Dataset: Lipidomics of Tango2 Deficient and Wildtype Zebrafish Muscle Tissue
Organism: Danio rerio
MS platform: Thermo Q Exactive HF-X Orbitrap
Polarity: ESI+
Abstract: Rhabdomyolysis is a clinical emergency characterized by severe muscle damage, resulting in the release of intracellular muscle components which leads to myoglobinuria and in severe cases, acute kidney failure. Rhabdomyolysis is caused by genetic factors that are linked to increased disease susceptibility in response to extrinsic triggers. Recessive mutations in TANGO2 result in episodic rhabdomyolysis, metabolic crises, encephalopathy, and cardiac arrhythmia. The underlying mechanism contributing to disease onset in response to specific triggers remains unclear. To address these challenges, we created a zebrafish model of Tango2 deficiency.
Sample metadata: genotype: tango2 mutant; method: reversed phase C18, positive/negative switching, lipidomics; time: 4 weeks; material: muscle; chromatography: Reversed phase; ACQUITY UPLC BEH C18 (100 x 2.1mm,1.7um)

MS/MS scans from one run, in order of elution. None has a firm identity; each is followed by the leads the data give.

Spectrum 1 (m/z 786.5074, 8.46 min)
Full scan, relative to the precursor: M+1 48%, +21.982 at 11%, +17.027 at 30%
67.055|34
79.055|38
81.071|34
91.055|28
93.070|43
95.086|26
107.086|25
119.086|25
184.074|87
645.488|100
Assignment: The ion is C45H73NO8P+. Likely class: Glycerophospholipids.
Peak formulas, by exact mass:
- m/z 184.074 C5H15NO4P+
- m/z 119.086 C9H11+
- m/z 107.086 C8H11+
- m/z 95.086 C7H11+
- m/z 93.070 C7H9+
- m/z 91.055 C7H7+
- m/z 81.071 C6H9+
- m/z 79.055 C6H7+
- m/z 67.055 C5H7+

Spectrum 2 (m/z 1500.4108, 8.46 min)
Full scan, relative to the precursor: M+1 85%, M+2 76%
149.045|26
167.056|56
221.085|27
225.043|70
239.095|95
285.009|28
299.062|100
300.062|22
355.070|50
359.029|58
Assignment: Reads as siloxane background ion.

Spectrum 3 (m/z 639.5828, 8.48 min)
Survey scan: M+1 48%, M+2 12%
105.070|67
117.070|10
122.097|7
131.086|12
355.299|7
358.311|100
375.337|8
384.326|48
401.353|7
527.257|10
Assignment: Candidate ion formulas, none certain: C42H75N2O2+ (72% of fragment height). Under C42H75N2O2+: main product ions: 384.326 C26H42NO+, 375.337 C24H43N2O+, 358.311 C24H40NO+, 131.086 C10H11+, 122.097 C8H12N+, 117.070 C9H9+, 105.070 C8H9+. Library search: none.

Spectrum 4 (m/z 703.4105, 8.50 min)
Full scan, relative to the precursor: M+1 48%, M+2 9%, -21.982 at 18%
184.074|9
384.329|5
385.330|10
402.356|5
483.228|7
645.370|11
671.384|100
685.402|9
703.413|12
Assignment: No formula scored well. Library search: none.

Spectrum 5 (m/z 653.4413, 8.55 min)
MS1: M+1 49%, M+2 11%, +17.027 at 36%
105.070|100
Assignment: Low-mass fragments fit 105.070 C8H9+. Candidate ion formulas, none certain: C40H61O7+ (100% of fragment height). If right, neutral C40H60O7, [M+H]+. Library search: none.

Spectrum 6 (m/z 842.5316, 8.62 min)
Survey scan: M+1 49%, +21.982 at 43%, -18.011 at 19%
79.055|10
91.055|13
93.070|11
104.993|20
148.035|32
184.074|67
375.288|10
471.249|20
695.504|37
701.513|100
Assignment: Neutral losses: C2H8NO4P to 701.513. Low-mass fragments fit 93.070 C7H9+, 91.055 C7H7+, 79.055 C6H7+. No formula scored well. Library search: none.

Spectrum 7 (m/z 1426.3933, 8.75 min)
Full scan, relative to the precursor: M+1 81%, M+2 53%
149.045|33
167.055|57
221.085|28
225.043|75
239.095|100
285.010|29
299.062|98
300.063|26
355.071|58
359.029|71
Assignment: Low-mass fragments fit 149.045 C5H9O5+. No formula scored well. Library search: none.

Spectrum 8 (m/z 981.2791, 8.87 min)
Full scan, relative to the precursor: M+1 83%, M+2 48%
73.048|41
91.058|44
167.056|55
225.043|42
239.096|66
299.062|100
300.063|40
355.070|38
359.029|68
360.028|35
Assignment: No formula scored well. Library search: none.

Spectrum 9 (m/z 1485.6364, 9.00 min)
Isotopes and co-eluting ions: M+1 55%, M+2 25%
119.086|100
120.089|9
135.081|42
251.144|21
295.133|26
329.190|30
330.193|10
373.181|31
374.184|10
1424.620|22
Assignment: Low-mass fragments fit 135.081 C9H11O+, 119.086 C9H11+. No formula scored well. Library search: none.

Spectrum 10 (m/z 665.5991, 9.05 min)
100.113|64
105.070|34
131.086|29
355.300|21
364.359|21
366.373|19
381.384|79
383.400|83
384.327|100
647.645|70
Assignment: Candidate ion formulas, none certain: C44H77N2O2+ (82% of fragment height). Under C44H77N2O2+: assigned ions: 384.327 C26H42NO+, 383.400 C24H51N2O+, 381.384 C24H49N2O+, 364.359 C24H46NO+, 355.300 C25H39O+, 131.086 C10H11+, 105.070 C8H9+, 100.113 C6H14N+. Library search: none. The spectrum may be mixed.

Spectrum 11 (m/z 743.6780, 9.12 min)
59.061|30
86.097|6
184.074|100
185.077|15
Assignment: Low-mass fragments fit 86.097 C5H12N+, 59.061 C2H7N2+. No formula scored well. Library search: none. The spectrum may be mixed.

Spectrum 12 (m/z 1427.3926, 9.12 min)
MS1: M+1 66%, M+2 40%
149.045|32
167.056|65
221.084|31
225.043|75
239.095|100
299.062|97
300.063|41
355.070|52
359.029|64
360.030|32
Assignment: Reads as siloxane background ion.

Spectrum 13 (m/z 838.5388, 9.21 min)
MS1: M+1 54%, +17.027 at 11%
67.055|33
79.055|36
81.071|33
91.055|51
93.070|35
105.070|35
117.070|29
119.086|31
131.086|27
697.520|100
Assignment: The ion is C49H77NO8P+. Likely class: Glycerophospholipids.
Peak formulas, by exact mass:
- m/z 131.086 C10H11+
- m/z 119.086 C9H11+
- m/z 117.070 C9H9+
- m/z 105.070 C8H9+
- m/z 93.070 C7H9+
- m/z 91.055 C7H7+
- m/z 81.071 C6H9+
- m/z 79.055 C6H7+
- m/z 67.055 C5H7+

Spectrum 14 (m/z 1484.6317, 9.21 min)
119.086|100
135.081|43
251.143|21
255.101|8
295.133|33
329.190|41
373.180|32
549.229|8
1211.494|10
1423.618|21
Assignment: Low-mass fragments fit 135.081 C9H11O+, 119.086 C9H11+. No formula scored well. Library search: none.

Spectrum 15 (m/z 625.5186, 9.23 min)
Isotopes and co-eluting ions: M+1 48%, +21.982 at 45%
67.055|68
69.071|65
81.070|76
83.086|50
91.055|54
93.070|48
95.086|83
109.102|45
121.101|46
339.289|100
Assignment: The ion is C41H69O4+. Likely class: Glycerolipids.
Peak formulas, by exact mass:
- m/z 121.101 C9H13+
- m/z 109.102 C8H13+
- m/z 95.086 C7H11+
- m/z 93.070 C7H9+
- m/z 91.055 C7H7+
- m/z 83.086 C6H11+
- m/z 81.070 C6H9+
- m/z 69.071 C5H9+
- m/z 67.055 C5H7+

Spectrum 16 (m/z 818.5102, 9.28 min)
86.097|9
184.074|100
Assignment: Likely the lipid PC 36:5 (C44H78NO8P, [M+K]+). This ion alone may not settle the call. The spectrum may be mixed.
Peak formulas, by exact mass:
- m/z 86.097 C5H12N+

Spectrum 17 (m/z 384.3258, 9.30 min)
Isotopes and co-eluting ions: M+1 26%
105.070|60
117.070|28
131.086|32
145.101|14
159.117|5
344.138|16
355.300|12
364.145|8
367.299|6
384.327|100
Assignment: Tentative composition C26H42NO+.
Peak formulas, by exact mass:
- m/z 384.327 precursor
- m/z 355.300 C25H39O+ loss of CH3N
- m/z 159.117 C12H15+
- m/z 145.101 C11H13+
- m/z 131.086 C10H11+
- m/z 117.070 C9H9+
- m/z 105.070 C8H9+

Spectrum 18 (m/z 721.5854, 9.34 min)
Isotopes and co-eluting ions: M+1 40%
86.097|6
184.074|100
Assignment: Candidate ion formulas, none certain: C39H82N2O7P+ (92% of fragment height). If right, neutral C39H81N2O7P, [M+H]+. Under C39H82N2O7P+: fragment formulas: 184.074 C5H15NO4P+, 86.097 C5H12N+. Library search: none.

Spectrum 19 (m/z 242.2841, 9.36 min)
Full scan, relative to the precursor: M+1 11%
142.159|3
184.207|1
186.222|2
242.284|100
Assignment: [M]+ of C16H36N; best candidate, uncertain: Tetrabutylammonium, CCCC[N+](CCCC)(CCCC)CCCC. Likely class: Organonitrogen compounds.
Peak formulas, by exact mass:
- m/z 242.284 precursor
- m/z 186.222 C12H28N+ loss of C4H8
- m/z 184.207 C12H26N+ loss of C4H10
- m/z 142.159 C9H20N+
Candidates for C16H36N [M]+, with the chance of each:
- Tetrabutylammonium, CCCC[N+](CCCC)(CCCC)CCCC, p=54%
- something else, p=46%

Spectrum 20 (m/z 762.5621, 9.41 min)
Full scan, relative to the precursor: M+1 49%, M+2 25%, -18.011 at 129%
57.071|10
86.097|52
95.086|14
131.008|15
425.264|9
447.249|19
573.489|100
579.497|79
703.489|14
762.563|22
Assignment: Neutral losses: C3H9N to 703.489. Low-mass fragments fit 95.086 C7H11+, 86.097 C5H12N+, 57.071 C4H9+. No formula scored well. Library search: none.

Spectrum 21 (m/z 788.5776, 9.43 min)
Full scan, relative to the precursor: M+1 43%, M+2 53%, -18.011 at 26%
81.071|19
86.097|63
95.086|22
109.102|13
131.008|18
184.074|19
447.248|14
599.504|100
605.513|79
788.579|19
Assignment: Low-mass fragments fit 109.102 C8H13+, 95.086 C7H11+, 86.097 C5H12N+, 81.071 C6H9+. No formula scored well. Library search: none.

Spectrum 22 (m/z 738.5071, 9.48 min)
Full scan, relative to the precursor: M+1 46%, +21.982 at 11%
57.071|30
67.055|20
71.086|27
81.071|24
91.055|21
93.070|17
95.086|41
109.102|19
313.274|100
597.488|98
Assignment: The ion is C41H73NO8P+. Likely class: Glycerophospholipids.
Peak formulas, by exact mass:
- m/z 109.102 C8H13+
- m/z 95.086 C7H11+
- m/z 93.070 C7H9+
- m/z 91.055 C7H7+
- m/z 81.071 C6H9+
- m/z 71.086 C5H11+
- m/z 67.055 C5H7+
- m/z 57.071 C4H9+

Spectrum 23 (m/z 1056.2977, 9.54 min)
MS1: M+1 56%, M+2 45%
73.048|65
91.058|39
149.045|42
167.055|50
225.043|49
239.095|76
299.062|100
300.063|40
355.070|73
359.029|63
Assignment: Low-mass fragments fit 149.045 C5H9O5+. No formula scored well. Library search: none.

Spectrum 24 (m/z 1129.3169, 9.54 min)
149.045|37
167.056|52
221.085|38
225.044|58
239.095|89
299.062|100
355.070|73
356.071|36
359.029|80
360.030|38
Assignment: Low-mass fragments fit 149.045 C5H9O5+. No formula scored well. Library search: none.

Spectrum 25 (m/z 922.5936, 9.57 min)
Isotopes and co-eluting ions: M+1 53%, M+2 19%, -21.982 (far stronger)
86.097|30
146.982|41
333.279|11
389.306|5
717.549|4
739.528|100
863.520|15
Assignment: Tentative composition C52H86NNaO9P+. This ion alone may not settle the call.
Peak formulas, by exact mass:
- m/z 333.279 C20H38NaO2+
- m/z 146.982 C2H5NaO4P+
- m/z 86.097 C5H12N+

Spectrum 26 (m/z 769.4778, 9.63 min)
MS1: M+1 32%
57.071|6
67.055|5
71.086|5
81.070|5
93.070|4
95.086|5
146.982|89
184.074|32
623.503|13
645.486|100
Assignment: Low-mass fragments fit 95.086 C7H11+, 67.055 C5H7+, 57.071 C4H9+. No formula scored well. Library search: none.

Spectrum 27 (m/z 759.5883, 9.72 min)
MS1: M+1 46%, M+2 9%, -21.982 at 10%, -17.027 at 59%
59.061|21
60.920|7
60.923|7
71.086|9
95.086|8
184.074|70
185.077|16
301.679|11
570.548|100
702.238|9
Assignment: Low-mass fragments fit 95.086 C7H11+, 71.086 C5H11+, 59.061 C2H7N2+. No formula scored well. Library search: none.

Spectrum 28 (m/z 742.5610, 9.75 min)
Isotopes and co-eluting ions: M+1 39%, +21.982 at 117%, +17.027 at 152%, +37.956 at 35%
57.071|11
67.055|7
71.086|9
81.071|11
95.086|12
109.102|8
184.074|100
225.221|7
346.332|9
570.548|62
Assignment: Candidate ion formulas, none certain: C45H76NO7+ (93% of fragment height); C38H81NO10P+ (93% of fragment height). If right, neutral C45H75NO7, [M+H]+. Under C45H76NO7+: main product ions: 346.332 C20H44NO3+, 225.221 C15H29O+, 109.102 C8H13+, 95.086 C7H11+, 81.071 C6H9+, 71.086 C5H11+, 67.055 C5H7+, 57.071 C4H9+. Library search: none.

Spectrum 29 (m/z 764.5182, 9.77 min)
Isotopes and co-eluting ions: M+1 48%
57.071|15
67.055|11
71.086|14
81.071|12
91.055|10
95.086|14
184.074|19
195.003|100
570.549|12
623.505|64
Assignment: Tentative composition C41H76NNaO8P+. The call may need more than this one scan.
Peak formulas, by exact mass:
- m/z 570.549 C35H72NO4+
- m/z 195.003 C3H9NaO6P+
- m/z 95.086 C7H11+
- m/z 91.055 C7H7+
- m/z 81.071 C6H9+
- m/z 71.086 C5H11+
- m/z 67.055 C5H7+
- m/z 57.071 C4H9+

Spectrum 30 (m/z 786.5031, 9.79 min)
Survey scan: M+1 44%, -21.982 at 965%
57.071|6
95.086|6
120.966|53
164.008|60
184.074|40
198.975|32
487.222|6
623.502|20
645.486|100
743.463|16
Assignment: The ion is C43H74NNaO8P+.

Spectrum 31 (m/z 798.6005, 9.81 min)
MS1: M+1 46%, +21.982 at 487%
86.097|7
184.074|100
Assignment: Tentative composition C45H85NO8P+. Likely class: Glycerophospholipids.
Peak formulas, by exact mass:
- m/z 184.074 C5H15NO4P+
- m/z 86.097 C5H12N+

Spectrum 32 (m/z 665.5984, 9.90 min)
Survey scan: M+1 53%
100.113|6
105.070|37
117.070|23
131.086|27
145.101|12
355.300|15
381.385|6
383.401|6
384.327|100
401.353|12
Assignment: Tentative composition C44H77N2O2+.
Peak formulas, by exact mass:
- m/z 401.353 C26H45N2O+
- m/z 384.327 C26H42NO+
- m/z 383.401 C24H51N2O+
- m/z 381.385 C24H49N2O+
- m/z 355.300 C25H39O+
- m/z 145.101 C11H13+
- m/z 131.086 C10H11+
- m/z 117.070 C9H9+
- m/z 105.070 C8H9+
- m/z 100.113 C6H14N+
Candidates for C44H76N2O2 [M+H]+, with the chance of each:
- CCCCCCCCC=CCCCCCCCC(=O)NCc1cccc(CNC(=O)CCCCCCCC=CCCCCCCCC)c1, p=8%
- CCCCCCCCC=CCCCCCCCC(=O)NCc1ccc(CNC(=O)CCCCCCCC=CCCCCCCCC)cc1, p=5%
- something else, p=87%

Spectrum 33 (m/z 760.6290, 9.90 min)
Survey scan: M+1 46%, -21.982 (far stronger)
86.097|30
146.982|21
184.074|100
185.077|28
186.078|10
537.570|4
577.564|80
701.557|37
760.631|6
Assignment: Neutral losses: C3H9N to 701.557. Low-mass fragments fit 86.097 C5H12N+. No formula scored well. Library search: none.

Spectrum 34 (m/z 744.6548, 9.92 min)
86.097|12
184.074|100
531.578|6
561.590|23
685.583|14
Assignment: Low-mass fragments fit 86.097 C5H12N+. No formula scored well. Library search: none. The spectrum may be mixed.
